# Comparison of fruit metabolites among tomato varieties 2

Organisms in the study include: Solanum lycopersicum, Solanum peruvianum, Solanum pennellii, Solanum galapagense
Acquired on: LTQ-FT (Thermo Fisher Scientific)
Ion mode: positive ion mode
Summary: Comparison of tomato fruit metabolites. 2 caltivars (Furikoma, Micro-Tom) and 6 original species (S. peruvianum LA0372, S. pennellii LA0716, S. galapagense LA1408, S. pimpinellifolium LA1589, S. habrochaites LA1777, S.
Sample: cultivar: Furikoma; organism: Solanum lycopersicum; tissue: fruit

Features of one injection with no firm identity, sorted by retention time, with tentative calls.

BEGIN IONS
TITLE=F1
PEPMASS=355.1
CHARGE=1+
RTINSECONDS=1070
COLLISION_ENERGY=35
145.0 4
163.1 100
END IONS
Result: Composition C16H19O9+; not identified further. This scan alone may not settle the call.

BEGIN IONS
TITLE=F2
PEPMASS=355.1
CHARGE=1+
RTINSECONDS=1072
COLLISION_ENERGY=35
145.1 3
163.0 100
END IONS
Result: Composition C16H19O9+; not identified further. This scan alone may not settle the call.

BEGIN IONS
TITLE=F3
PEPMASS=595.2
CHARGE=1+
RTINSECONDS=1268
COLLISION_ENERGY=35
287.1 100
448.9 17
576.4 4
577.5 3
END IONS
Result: Composition C27H31O15+; not identified further. Class: Flavonoids. This scan alone may not settle the call.
Candidates, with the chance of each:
  Cyanidin-3-O-rutinoside, CC1OC(OCC2OC(Oc3cc4c(O)cc(O)cc4[o+]c3-c3ccc(O)c(O)c3)C(O)C(O)C2O)C(O)C(O)C1O as [M]+ (0.39)
  kaempferol-3-O-rutinoside, CC1OC(OCC2OC(Oc3c(-c4ccc(O)cc4)oc4cc(O)cc(O)c4c3=O)C(O)C(O)C2O)C(O)C(O)C1O as [M+H]+ (0.03)
  CC1OC(OC2C(CO)OC(Oc3cc4c(O)cc(O)cc4[o+]c3-c3ccc(O)c(O)c3)C(O)C2O)C(O)C(O)C1O as [M]+ (0.03)
  CC1OC(OC2C(Oc3cc4c(O)cc(O)cc4[o+]c3-c3ccc(O)c(O)c3)OC(CO)C(O)C2O)C(O)C(O)C1O as [M]+ (0.03)
  other (0.52)

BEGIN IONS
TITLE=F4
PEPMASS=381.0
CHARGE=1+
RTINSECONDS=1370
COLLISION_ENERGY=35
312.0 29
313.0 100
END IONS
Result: Reads as inorganic or metal-containing ion. This scan alone may not settle the call.

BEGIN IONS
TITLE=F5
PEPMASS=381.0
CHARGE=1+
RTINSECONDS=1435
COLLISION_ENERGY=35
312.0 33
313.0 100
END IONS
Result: Reads as inorganic or metal-containing ion. This scan alone may not settle the call.

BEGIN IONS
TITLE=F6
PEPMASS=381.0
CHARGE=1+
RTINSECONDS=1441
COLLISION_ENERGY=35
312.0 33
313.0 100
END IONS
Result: Reads as inorganic or metal-containing ion. This scan alone may not settle the call.

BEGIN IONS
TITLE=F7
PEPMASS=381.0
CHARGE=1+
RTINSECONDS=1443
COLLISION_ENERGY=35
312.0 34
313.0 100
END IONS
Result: Reads as inorganic or metal-containing ion. This scan alone may not settle the call.

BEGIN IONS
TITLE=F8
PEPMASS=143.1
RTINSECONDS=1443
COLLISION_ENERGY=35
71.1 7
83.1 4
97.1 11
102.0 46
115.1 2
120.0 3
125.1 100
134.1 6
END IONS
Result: Composition C7H15N2O+; not identified further. This scan alone may not settle the call.

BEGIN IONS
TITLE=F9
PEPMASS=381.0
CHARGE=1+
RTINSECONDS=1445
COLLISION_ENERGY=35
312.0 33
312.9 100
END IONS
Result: Reads as inorganic or metal-containing ion.

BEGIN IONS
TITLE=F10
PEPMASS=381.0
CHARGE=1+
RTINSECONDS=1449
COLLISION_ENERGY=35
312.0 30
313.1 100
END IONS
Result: Reads as inorganic or metal-containing ion. This scan alone may not settle the call.

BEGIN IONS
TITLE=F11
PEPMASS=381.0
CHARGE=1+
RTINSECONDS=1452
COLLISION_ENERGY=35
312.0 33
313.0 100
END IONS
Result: Reads as inorganic or metal-containing ion. This scan alone may not settle the call.

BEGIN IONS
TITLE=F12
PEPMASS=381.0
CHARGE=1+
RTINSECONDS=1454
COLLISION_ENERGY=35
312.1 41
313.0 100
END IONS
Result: Reads as inorganic or metal-containing ion. This scan alone may not settle the call.

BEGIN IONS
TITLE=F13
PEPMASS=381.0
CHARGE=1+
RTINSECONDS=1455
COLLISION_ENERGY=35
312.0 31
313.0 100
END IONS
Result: Reads as inorganic or metal-containing ion. This scan alone may not settle the call.

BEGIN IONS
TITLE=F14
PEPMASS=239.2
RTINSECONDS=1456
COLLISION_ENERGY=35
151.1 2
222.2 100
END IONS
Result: Tentative composition C14H27N2O+. This scan alone may not settle the call.

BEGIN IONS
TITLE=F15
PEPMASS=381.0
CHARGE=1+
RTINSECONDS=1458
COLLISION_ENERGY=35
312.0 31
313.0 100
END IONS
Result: Reads as inorganic or metal-containing ion. This scan alone may not settle the call.

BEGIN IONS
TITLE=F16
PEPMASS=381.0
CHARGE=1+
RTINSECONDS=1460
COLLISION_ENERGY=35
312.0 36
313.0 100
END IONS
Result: Reads as inorganic or metal-containing ion. This scan alone may not settle the call.

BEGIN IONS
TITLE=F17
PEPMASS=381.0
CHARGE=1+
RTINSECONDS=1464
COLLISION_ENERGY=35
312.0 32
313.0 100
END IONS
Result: Reads as inorganic or metal-containing ion. This scan alone may not settle the call.

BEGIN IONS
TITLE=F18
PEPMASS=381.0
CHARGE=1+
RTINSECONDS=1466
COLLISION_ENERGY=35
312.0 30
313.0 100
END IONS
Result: Reads as inorganic or metal-containing ion. This scan alone may not settle the call.

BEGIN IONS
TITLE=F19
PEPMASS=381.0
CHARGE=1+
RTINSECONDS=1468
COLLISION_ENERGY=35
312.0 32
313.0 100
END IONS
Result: Reads as inorganic or metal-containing ion. This scan alone may not settle the call.
